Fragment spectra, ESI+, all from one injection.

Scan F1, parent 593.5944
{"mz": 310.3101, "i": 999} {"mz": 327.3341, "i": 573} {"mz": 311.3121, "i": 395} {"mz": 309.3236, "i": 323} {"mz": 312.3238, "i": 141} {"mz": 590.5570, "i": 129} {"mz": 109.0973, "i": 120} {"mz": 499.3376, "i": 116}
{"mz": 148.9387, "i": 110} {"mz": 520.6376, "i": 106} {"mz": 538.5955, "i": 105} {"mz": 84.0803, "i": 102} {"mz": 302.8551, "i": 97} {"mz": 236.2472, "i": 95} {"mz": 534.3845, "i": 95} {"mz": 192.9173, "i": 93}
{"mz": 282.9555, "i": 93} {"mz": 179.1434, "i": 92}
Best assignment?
Tentative composition C38H77N2O2+. (p = 0.58). It comes off at 782 s.
Annotated peaks: 327.3341: C20H43N2O+; 312.3238: C20H42NO+; 310.3101: C20H40NO+; 309.3236: C20H41N2+; 179.1434: C12H19O+; 84.0803: C5H10N+
Possible structures for C38H76N2O2 [M+H]+ (probability): CCCCCCCCCCCCCCCCCC(=O)NCCNC(=O)CCCCCCCCCCCCCCCCC 0.38; something else 0.62

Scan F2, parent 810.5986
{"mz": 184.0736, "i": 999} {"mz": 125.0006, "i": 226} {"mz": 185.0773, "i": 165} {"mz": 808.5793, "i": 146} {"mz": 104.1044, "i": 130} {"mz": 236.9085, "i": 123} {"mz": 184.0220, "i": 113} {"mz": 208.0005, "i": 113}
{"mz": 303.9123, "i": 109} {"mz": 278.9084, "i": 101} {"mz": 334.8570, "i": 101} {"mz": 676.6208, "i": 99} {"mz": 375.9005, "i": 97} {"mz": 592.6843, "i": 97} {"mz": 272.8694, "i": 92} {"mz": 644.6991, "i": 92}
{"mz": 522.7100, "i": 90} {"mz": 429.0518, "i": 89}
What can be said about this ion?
Ion C46H85NO8P+, likely [M+H]+ of C46H84NO8P; structure open. Likely class: Glycerophospholipids. (p = 0.85). It comes off at 801 s.
Annotated peaks: 676.6208: C43H82NO4+ loss of C3H3O4P; 184.0220: C7H6NO5+; 125.0006: C2H6O4P+

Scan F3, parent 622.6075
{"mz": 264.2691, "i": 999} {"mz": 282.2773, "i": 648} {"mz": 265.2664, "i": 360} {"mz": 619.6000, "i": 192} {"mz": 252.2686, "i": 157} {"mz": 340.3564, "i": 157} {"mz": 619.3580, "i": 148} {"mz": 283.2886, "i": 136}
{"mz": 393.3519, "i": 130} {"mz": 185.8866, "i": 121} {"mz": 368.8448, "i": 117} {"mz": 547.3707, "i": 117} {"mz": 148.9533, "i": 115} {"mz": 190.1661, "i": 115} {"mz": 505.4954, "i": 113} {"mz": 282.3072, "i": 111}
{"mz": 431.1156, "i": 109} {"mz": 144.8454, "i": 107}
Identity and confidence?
Tentatively the lipid Cer 40:1;O2 (C40H79NO3, [M+H]+). Some main peaks are unassigned, so the spectrum may be mixed. It comes off at 783 s.

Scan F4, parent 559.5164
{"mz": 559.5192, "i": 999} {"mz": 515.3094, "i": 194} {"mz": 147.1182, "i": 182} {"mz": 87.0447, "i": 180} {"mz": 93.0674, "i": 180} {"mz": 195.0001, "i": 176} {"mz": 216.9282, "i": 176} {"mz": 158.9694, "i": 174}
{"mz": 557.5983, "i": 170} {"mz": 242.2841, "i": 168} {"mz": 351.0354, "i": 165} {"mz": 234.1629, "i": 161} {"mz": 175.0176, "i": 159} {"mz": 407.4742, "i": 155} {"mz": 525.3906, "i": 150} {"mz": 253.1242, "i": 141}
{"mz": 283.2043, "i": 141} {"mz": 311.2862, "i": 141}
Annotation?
Tentative composition C34H68N2NaO2+. Another ion of the same compound would help confirm this. It comes off at 786 s.

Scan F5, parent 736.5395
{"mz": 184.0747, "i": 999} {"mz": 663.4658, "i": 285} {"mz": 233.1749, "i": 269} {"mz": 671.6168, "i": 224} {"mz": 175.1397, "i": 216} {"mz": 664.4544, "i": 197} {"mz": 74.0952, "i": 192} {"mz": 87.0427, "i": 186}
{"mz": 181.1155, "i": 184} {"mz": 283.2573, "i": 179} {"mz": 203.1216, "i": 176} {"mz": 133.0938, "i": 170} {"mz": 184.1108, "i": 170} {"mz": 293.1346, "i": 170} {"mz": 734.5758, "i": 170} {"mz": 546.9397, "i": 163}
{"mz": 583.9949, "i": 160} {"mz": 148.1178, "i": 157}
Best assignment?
Fragments with one fitting formula: 87.0427 C4H7O2+, 74.0952 C4H12N+. It comes off at 776 s.

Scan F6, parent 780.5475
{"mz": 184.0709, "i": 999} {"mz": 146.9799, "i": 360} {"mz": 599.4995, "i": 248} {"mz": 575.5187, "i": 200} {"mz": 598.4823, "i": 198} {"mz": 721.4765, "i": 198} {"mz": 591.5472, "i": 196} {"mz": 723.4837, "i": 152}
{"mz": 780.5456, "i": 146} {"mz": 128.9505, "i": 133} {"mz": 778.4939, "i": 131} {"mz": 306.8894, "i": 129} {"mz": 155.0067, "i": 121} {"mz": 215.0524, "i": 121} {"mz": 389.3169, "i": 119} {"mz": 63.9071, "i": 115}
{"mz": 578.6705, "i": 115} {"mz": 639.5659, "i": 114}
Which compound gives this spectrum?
Likely the lipid PC 36:5 (C44H78NO8P, [M+H]+). This scan alone may not settle the call. (p = 0.72). It comes off at 800 s.
Annotated peaks: 780.5456: C44H79NO8P+ precursor; 721.4765: C41H70O8P+ loss of C3H9N; 599.4995: C39H67O4+ loss of C5H12NO4P

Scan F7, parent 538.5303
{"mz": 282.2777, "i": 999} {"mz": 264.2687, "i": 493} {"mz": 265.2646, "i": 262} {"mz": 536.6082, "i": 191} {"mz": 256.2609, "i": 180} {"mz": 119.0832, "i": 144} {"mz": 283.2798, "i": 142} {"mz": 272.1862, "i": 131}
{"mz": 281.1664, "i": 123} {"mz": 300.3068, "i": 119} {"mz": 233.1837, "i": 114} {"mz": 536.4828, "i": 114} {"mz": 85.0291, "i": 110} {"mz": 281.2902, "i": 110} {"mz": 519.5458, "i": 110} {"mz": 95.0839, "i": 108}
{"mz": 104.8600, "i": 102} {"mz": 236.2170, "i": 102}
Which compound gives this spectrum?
Fragments with one fitting formula: 85.0291 C4H5O2+. It comes off at 784 s.

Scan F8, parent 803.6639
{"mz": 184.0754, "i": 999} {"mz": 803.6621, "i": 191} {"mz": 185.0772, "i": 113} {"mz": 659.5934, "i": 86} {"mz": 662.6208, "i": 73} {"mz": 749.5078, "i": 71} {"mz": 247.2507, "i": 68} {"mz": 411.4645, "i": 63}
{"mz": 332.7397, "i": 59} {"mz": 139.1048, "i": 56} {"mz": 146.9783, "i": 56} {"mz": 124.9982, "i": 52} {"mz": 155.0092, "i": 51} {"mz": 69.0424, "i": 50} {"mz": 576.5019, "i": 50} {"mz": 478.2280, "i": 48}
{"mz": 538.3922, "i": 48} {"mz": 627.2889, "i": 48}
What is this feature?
Tentative composition C45H92N2O7P+. (p = 0.75). It comes off at 794 s.
Annotated peaks: 803.6621: C45H92N2O7P+ precursor; 662.6208: C39H85NO4P+ loss of C6H7NO3; 411.4645: C27H59N2+

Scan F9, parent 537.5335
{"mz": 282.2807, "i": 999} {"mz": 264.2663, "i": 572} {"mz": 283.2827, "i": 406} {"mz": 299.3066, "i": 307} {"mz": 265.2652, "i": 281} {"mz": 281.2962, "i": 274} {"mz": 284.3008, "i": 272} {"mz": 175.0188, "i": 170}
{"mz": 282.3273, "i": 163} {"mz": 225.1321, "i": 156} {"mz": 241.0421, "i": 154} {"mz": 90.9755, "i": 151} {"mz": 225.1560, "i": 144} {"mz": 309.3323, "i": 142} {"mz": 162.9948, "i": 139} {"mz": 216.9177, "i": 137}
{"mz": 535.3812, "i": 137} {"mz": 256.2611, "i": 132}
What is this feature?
Tentative composition C34H69N2O2+. This scan alone may not settle the call. Some main peaks are unassigned, so the spectrum may be mixed. It comes off at 785 s.

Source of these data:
Source given for the study: Homo sapiens
Mass spectrometer: maXis
Preparation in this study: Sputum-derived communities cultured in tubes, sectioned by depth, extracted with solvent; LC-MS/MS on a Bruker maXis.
Material: sputum culture section
Treatment: untreated
Project: 3D WinCF Tubes
